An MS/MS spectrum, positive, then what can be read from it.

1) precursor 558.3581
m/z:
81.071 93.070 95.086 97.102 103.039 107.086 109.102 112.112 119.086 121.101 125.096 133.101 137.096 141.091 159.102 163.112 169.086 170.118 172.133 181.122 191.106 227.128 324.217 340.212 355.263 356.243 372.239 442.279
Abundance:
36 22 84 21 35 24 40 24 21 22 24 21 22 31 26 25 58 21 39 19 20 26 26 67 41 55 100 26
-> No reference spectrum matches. Ranked ion formulas (unconfirmed): C29H53NO7P+ 0.09. Small ions: 163.112 C11H15O+, 141.091 C8H13O2+, 137.096 C9H13O+, 133.101 C10H13+, 125.096 C8H13O+, 121.101 C9H13+, 119.086 C9H11+, 112.112 C7H14N+, 109.102 C8H13+, 107.086 C8H11+, 103.039 C4H7O3+, 97.102 C7H13+, 95.086 C7H11+, 93.070 C7H9+, 81.071 C6H9+. Elutes at 567 s.

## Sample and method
Source: Mus musculus
Mass spectrometer: Q Exactive
Preparation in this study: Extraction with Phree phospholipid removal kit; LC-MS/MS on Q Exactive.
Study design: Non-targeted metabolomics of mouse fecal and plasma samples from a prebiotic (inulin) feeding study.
Material: feces
Treatment: inulin prebiotic
Extract: Phree phospholipid removal kit
Project: Plasma and Fecal Samples
